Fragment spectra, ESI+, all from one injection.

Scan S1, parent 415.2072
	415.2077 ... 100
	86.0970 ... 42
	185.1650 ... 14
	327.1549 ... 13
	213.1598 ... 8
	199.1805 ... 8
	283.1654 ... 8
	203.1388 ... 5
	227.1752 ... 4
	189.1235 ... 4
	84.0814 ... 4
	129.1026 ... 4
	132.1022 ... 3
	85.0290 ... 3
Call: Precursor loses C5H8O4 to 283.1654. Formula candidates: C19H31N2O8+ (score 0.63, explains 97%). Under C19H31N2O8+: main product ions: 327.1549 C15H23N2O6+, 283.1654 C14H23N2O4+, 227.1752 C12H23N2O2+, 213.1598 C11H21N2O2+, 203.1388 C9H19N2O3+, 199.1805 C11H23N2O+, 189.1235 C8H17N2O3+, 185.1650 C10H21N2O+, 132.1022 C6H14NO2+, 129.1026 C6H13N2O+, 86.0970 C5H12N+, 85.0290 C4H5O2+, 84.0814 C5H10N+. RT = 4.5 min

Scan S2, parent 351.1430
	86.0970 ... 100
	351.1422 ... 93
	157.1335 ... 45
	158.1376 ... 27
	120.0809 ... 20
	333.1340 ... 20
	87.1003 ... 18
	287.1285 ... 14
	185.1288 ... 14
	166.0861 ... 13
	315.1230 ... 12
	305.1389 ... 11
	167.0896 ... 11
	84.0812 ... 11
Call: Precursor loses H2O to 333.1340, 2 H2O to 315.1230, CH2O2 to 305.1389, CH2O2 + H2O to 287.1285. By mass alone: 157.1335 C8H17N2O+, 120.0809 C8H10N+, 86.0970 C5H12N+, 84.0812 C5H10N+. RT = 4.5 min

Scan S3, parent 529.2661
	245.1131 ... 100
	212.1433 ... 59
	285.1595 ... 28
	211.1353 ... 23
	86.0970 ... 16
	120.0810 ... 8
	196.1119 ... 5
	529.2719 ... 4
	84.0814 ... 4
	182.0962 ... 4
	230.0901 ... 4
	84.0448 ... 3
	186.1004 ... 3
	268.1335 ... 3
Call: By mass alone: 120.0810 C8H10N+, 86.0970 C5H12N+. RT = 4.5 min

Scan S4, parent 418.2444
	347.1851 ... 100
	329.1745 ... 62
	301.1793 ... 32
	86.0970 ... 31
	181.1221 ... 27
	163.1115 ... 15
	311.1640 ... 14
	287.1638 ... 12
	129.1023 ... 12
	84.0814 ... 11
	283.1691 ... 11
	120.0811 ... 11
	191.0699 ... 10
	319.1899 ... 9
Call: Best ion formula, uncertain: C20H36NO8+. RT = 4.5 min.
Assigned peaks: 347.1851 = C20H27O5+ (loss of H9NO3) | 329.1745 = C20H25O4+ (loss of H11NO4) | 319.1899 = C19H27O4+ (loss of CH9NO4) | 301.1793 = C19H25O3+ | 287.1638 = C18H23O3+ | 283.1691 = C19H23O2+ | 191.0699 = C11H11O3+ | 181.1221 = C11H17O2+ | 163.1115 = C11H15O+

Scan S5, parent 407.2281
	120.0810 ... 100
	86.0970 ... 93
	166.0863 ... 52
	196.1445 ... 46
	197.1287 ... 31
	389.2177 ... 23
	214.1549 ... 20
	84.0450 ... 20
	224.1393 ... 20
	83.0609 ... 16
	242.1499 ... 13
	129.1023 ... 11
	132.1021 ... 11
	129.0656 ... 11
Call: Tentatively Gln-Leu-Phe, CC(C)CC(NC(=O)C(N)CCC(N)=O)C(=O)NC(Cc1ccccc1)C(=O)O or a related isomer (C20H30N4O5, [M+H]+). Class: Polypeptides. RT = 4.5 min.
Assigned peaks: 389.2177 = C20H29N4O4+ (loss of H2O) | 242.1499 = C11H20N3O3+ | 224.1393 = C11H18N3O2+ | 214.1549 = C10H20N3O2+ | 197.1287 = C10H17N2O2+ | 196.1445 = C10H18N3O+ | 166.0863 = C9H12NO2+ | 132.1021 = C6H14NO2+ | 129.1023 = C6H13N2O+ | 129.0656 = C5H9N2O2+ | 120.0810 = C8H10N+ | 86.0970 = C5H12N+ | 84.0450 = C4H6NO+ | 83.0609 = C4H7N2+
Chance of each structure for C20H30N4O5 [M+H]+: Gln-Leu-Phe, CC(C)CC(NC(=O)C(N)CCC(N)=O)C(=O)NC(Cc1ccccc1)C(=O)O 0.43 | Gln-Ile-Phe, CCC(C)C(NC(=O)C(N)CCC(N)=O)C(=O)NC(Cc1ccccc1)C(=O)O 0.12 | not listed 0.45

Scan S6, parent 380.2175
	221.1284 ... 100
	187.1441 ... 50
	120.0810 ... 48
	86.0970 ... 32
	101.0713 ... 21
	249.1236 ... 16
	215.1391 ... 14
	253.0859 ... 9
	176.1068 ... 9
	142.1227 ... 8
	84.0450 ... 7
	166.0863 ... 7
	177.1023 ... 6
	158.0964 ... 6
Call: C19H30N3O5+; most likely C19H29N3O5 as [M+H]+. No structure assigned. Class: Polypeptides. RT = 4.6 min.
Assigned peaks: 249.1236 = C13H17N2O3+ | 221.1284 = C12H17N2O2+ | 215.1391 = C10H19N2O3+ | 187.1441 = C9H19N2O2+ | 177.1023 = C10H13N2O+ | 176.1068 = C11H14NO+ | 166.0863 = C9H12NO2+ | 158.0964 = C11H12N+ | 142.1227 = C8H16NO+ | 120.0810 = C8H10N+ | 101.0713 = C4H9N2O+ | 86.0970 = C5H12N+ | 84.0450 = C4H6NO+
Chance of each structure for C19H29N3O5 [M+H]+: Thr-Phe-Ile, CCC(C)C(NC(=O)C(Cc1ccccc1)NC(=O)C(N)C(C)O)C(=O)O 0.16 | Thr-Phe-Leu, CC(C)CC(NC(=O)C(Cc1ccccc1)NC(=O)C(N)C(C)O)C(=O)O 0.05 | not listed 0.79

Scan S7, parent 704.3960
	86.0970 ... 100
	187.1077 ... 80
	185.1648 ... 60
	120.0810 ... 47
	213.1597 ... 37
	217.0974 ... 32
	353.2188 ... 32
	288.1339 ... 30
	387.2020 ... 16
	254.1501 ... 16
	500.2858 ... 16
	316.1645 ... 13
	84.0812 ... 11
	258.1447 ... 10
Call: By mass alone: 120.0810 C8H10N+, 86.0970 C5H12N+, 84.0812 C5H10N+. RT = 4.6 min

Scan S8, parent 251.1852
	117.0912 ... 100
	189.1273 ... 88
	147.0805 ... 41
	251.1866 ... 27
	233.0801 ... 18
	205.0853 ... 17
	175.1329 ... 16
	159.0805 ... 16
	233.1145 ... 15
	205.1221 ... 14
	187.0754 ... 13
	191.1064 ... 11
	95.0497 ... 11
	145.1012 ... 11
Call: C12H27O5+; most likely C12H26O5 as [M+H]+. No structure assigned. Much of the strong signal is not assigned to this ion. RT = 4.6 min

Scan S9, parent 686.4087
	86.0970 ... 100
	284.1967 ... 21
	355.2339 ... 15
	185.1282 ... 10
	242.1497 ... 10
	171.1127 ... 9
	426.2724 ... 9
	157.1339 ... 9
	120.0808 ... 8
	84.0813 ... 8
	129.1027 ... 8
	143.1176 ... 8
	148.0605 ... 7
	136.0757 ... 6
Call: C31H56N7O10+; most likely C31H55N7O10 as [M+H]+. No structure assigned. RT = 4.6 min.
Assigned peaks: 426.2724 = C20H36N5O5+ | 284.1967 = C14H26N3O3+ | 242.1497 = C11H20N3O3+ | 185.1282 = C9H17N2O2+ | 171.1127 = C8H15N2O2+ | 157.1339 = C8H17N2O+ | 148.0605 = C5H10NO4+ | 143.1176 = C7H15N2O+ | 136.0757 = C8H10NO+ | 129.1027 = C6H13N2O+ | 120.0808 = C8H10N+ | 86.0970 = C5H12N+ | 84.0813 = C5H10N+

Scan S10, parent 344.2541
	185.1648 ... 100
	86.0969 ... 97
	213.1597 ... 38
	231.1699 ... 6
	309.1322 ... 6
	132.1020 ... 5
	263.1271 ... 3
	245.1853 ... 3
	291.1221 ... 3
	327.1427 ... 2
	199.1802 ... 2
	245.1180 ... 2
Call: Tentatively Val-Leu-Ile, CCC(C)C(NC(=O)C(CC(C)C)NC(=O)C(N)C(C)C)C(=O)O or a related isomer (C17H33N3O4, [M+H]+). Class: Polypeptides. RT = 4.6 min.
Assigned peaks: 231.1699 = C11H23N2O3+ | 213.1597 = C11H21N2O2+ | 185.1648 = C10H21N2O+ | 132.1020 = C6H14NO2+ | 86.0969 = C5H12N+

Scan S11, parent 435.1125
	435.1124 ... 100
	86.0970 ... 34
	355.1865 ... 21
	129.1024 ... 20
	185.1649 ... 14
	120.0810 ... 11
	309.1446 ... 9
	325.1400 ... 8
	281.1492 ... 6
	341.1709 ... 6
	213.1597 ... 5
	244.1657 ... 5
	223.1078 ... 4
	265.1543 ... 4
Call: By mass alone: 129.1024 C6H13N2O+, 120.0810 C8H10N+, 86.0970 C5H12N+. RT = 4.7 min

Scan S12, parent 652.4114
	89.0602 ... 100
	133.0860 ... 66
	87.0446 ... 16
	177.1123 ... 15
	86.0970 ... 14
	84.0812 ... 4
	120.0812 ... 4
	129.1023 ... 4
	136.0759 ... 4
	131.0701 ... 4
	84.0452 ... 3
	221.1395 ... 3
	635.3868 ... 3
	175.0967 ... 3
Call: Best ion formula, uncertain: C28H62NO15+. Class: Organooxygen compounds. RT = 4.7 min.
Assigned peaks: 177.1123 = C8H17O4+ | 133.0860 = C6H13O3+ | 89.0602 = C4H9O2+ | 87.0446 = C4H7O2+

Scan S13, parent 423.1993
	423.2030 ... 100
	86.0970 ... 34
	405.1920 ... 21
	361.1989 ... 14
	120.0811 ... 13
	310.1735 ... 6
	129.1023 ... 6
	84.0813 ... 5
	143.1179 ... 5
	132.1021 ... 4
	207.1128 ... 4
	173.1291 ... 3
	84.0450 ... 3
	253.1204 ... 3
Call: By mass alone: 173.1291 C8H17N2O2+, 143.1179 C7H15N2O+, 132.1021 C6H14NO2+, 129.1023 C6H13N2O+, 120.0811 C8H10N+, 86.0970 C5H12N+, 84.0813 C5H10N+, 84.0450 C4H6NO+. RT = 4.7 min

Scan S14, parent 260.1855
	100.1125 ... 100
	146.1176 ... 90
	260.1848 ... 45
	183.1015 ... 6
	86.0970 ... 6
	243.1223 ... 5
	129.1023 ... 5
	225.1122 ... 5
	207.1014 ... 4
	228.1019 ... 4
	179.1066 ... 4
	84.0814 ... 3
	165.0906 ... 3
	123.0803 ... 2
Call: Best ion formula, uncertain: C13H26NO4+. Class: Carboxylic acids and derivatives. RT = 4.7 min.
Assigned peaks: 260.1848 = C13H26NO4+ precursor | 183.1015 = C10H15O3+ (loss of C3H11NO) | 146.1176 = C7H16NO2+ | 100.1125 = C6H14N+ | 86.0970 = C5H12N+

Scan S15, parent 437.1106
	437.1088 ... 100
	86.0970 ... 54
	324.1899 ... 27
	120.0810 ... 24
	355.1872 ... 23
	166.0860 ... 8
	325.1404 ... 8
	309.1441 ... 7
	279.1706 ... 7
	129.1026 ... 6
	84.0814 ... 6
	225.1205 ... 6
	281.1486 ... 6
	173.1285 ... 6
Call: By mass alone: 173.1285 C8H17N2O2+, 129.1026 C6H13N2O+, 120.0810 C8H10N+, 86.0970 C5H12N+, 84.0814 C5H10N+. RT = 4.7 min

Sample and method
Source given for the study: environmental samples
Instrument: Q Exactive
Material: seawater dissolved organic matter
Extract: PPL solid-phase extraction
Method: positive mode
Dataset: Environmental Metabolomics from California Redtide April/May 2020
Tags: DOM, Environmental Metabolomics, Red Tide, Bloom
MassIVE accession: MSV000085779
